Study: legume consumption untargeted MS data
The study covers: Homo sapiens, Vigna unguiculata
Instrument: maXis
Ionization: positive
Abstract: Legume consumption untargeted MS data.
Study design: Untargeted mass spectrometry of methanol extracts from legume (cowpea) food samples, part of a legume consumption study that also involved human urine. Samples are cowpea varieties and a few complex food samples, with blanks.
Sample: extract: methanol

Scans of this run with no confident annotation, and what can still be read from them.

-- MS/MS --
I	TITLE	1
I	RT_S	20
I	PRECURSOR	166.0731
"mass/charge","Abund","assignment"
"94.0415","7",""
"96.0201","5","C3H2N3O+"
"110.0357","28","C4H4N3O+"
"121.0518","4","C5H5N4+"
"124.0513","14","C5H6N3O+"
"135.0307","22","C5H3N4O+"
"141.0411","5",""
"149.0464","100","C6H5N4O+"
"150.0491","11",""
"166.0735","28","precursor"
Result: [M+H]+ of C6H7N5O; a weak lead is 1-Methylguanine, Cn1c(N)nc2nc[nH]c2c1=O or something close to it.
Candidates for C6H7N5O [M+H]+, with the chance of each: 1-Methylguanine, Cn1c(N)nc2nc[nH]c2c1=O, p=0.27; O6-MeG, COc1nc(N)nc2nc[nH]c12, p=0.12; Cn1c(=O)[nH]c2[nH]cnc2c1=N, p=0.12; none of these, p=0.49

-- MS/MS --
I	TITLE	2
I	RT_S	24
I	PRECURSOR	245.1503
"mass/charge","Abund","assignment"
"86.0613","43","C4H8NO+"
"86.0979","27","C5H12N+"
"123.0817","8",""
"123.1179","5","C9H15+"
"132.0664","100","C5H10NO3+"
"133.0695","10",""
"135.0800","4",""
"147.1187","5",""
"243.1632","7",""
Result: Likely formula C11H20N2O4 ([M+H]+, ion C11H21N2O4+). This scan alone may not settle the call.
Candidates for C11H20N2O4 [M+H]+, with the chance of each: isoleucyl-hydroxyproline, CCC(C)C(N)C(=O)N1CC(O)CC1C(=O)O, p=0.31; CC(C)CC(N)C(=O)N1CC(O)CC1C(=O)O, p=0.25; none of these, p=0.44

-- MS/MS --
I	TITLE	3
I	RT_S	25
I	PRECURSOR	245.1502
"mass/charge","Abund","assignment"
"72.0810","4","C4H10N+"
"84.0457","8","C4H6NO+"
"86.0618","31",""
"86.0973","27","C5H12N+"
"109.0649","6","C7H9O+"
"111.0462","6",""
"123.0810","6",""
"132.0662","100","C5H10NO3+"
"184.0981","7","C9H14NO3+"
Result: [M+H]+ of C11H20N2O4; a weak lead is CC(C)CC(N)C(=O)N1CC(O)CC1C(=O)O or something close to it. Class: Carboxylic acids and derivatives.
Candidates for C11H20N2O4 [M+H]+, with the chance of each: CC(C)CC(N)C(=O)N1CC(O)CC1C(=O)O, p=0.67; isoleucyl-hydroxyproline, CCC(C)C(N)C(=O)N1CC(O)CC1C(=O)O, p=0.13; none of these, p=0.20

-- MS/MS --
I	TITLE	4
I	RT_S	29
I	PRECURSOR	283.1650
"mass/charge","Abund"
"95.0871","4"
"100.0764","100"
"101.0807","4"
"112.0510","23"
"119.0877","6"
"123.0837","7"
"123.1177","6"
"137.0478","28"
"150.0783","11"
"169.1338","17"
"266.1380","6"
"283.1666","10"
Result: Ranked ion formulas (unconfirmed): C14H23N2O4+ (score 0.64, explains 48%). The first would be C14H22N2O4 as [M+H]+. If C14H23N2O4+: main product ions: 169.1338 C9H17N2O+, 123.1177 C9H15+, 100.0764 C5H10NO+, 95.0871 C7H11+.

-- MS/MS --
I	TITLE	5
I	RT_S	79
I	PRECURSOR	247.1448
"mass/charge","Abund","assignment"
"109.0675","4",""
"118.0652","39","C8H8N+"
"142.0654","5","C10H8N+"
"143.0724","8",""
"144.0809","31","C10H10N+"
"146.0605","100","C9H8NO+"
"147.0651","4",""
"170.0599","12",""
"188.0703","26",""
"203.0963","5",""
Result: Tentative composition C14H19N2O2+. This spectrum alone may not be enough to confirm it.

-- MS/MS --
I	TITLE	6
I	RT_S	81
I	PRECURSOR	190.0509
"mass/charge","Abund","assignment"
"89.0412","14",""
"105.0708","4",""
"116.0496","34","C8H6N+"
"117.0543","5",""
"118.0666","10","C8H8N+"
"143.0739","6",""
"144.0451","100","C9H6NO+"
"145.0483","8",""
"146.0608","6","C9H8NO+"
"162.0557","62","C9H8NO2+"
Result: [M+H]+ of C10H7NO3, probably Kynurenic acid, O=C(O)c1cc(=O)c2ccccc2[nH]1. Class: Quinolines and derivatives.
Candidates for C10H7NO3 [M+H]+, with the chance of each: Kynurenic acid, O=C(O)c1cc(=O)c2ccccc2[nH]1, p=0.75; 8-hydroxy-2-quinolinecarboxylic acid, O=C(O)c1ccc2cccc(O)c2n1, p=0.05; none of these, p=0.20

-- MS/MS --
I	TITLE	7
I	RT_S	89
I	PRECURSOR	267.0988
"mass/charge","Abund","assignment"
"110.0613","17","C6H8NO+"
"120.0445","6","C7H6NO+"
"136.0403","18","C7H6NO2+"
"148.0389","4",""
"152.0726","5",""
"162.0556","100","C9H8NO2+"
"163.0591","9",""
"166.0513","7","C8H8NO3+"
"190.0508","25","C10H8NO3+"
"191.0547","4",""
"208.0609","7","C10H10NO4+"
Result: [M+H]+ of C12H14N2O5; a weak lead is 2-acetamido-4-(2-amino-3-hydroxyphenyl)-4-oxobutanoic acid, CC(=O)NC(CC(=O)c1cccc(O)c1N)C(=O)O or something close to it. Class: Carboxylic acids and derivatives.
Candidates for C12H14N2O5 [M+H]+, with the chance of each: 2-acetamido-4-(2-amino-3-hydroxyphenyl)-4-oxobutanoic acid, CC(=O)NC(CC(=O)c1cccc(O)c1N)C(=O)O, p=0.44; CC(=O)NC(CC(=O)c1cc(O)ccc1N)C(=O)O (in silico), p=0.04; none of these, p=0.52

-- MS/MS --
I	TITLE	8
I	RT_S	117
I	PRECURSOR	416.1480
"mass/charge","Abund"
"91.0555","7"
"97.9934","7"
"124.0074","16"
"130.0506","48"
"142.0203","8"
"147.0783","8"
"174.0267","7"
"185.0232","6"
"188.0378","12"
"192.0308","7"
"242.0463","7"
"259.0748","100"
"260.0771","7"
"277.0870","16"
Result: Low-mass fragments fit 130.0506 C5H8NO3+, 91.0555 C7H7+. Ranked ion formulas (unconfirmed): C15H27N3NaO7S+ (score 0.23, explains 92%).

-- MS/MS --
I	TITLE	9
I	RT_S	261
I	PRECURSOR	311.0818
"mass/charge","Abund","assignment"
"92.0503","20","C6H6N+ from *c1ccc(N)cc1"
"108.0452","40","C6H6NO+"
"141.0550","5","C7H9O3+"
"154.0621","11","C6H8N3O2+ from *Nc1cc(OC)nc(OC)n1"
"155.0693","7",""
"156.0122","33","C6H6NO2S+ from *S(=O)(=O)c1ccc(N)cc1"
"156.0776","100","C6H10N3O2+ from *Nc1cc(OC)nc(OC)n1"
"157.0801","6",""
"173.0587","9",""
"218.0242","8","C6H8N3O4S+ from *S(=O)(=O)Nc1cc(OC)nc(OC)n1"
"230.0810","5",""
"245.1042","10","C12H13N4O2+"
"311.0814","12","precursor"
Result: [M+H]+ of C12H14N4O4S, probably Sulfadimethoxine, COc1cc(NS(=O)(=O)c2ccc(N)cc2)nc(OC)n1. Class: Benzene and substituted derivatives.
Candidates for C12H14N4O4S [M+H]+, with the chance of each: Sulfadimethoxine, COc1cc(NS(=O)(=O)c2ccc(N)cc2)nc(OC)n1, p=0.71; sulphamoprine, COc1cc(OC)nc(NS(=O)(=O)c2ccc(N)cc2)n1, p=0.09; Sulfadoxine, COc1ncnc(NS(=O)(=O)c2ccc(N)cc2)c1OC, p=0.05; none of these, p=0.15

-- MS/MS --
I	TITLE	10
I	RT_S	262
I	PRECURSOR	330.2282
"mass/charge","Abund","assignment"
"67.0552","6","C5H7+"
"109.1020","100","C8H13+"
"110.1060","5",""
"123.0810","4",""
"127.1131","39","C8H15O+"
"144.1028","13","C7H14NO2+"
"271.1542","6",""
"330.2279","36","precursor"
Result: Likely formula C17H31NO5 ([M+H]+, ion C17H32NO5+).

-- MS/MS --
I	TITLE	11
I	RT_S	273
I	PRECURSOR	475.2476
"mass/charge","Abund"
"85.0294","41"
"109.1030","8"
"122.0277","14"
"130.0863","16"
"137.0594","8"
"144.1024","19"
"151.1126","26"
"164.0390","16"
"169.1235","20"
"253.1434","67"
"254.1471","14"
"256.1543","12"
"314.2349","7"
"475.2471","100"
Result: Low-mass fragments fit 169.1235 C10H17O2+, 151.1126 C10H15O+, 85.0294 C4H5O2+.

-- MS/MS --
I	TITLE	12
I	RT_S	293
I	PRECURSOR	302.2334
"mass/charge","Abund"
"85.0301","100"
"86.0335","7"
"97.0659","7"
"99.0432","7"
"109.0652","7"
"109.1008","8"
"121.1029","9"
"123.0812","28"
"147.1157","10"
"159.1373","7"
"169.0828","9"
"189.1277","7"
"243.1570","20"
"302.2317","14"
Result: Tentative composition C16H32NO4+. Much of the strong signal is not assigned to this ion.

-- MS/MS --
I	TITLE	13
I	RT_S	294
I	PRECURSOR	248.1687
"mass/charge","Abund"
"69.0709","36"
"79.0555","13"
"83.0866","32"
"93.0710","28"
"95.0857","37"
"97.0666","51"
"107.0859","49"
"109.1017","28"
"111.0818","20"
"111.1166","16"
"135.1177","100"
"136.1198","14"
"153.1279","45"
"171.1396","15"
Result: Low-mass fragments fit 171.1396 C10H19O2+, 83.0866 C6H11+, 69.0709 C5H9+.

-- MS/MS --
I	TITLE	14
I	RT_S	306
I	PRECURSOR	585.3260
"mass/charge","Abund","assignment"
"135.1174","4","C10H15+"
"147.1186","4","C11H15+"
"159.1177","14","C12H15+"
"161.1329","8","C12H17+"
"173.1324","5",""
"337.2516","14","C19H33N2O3+"
"338.2583","6",""
"355.2636","100",""
"356.2671","28",""
"373.2740","36","C20H33N6O+"
"374.2776","8",""
Result: Tentative composition C26H45N6O9+. This spectrum alone may not be enough to confirm it.

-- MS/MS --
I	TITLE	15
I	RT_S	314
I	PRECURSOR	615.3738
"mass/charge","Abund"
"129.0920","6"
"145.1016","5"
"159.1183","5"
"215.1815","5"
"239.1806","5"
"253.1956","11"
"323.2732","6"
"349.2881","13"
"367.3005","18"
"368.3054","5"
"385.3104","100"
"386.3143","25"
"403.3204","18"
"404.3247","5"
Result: Likely formula C32H54O11 ([M+H]+, ion C32H55O11+).
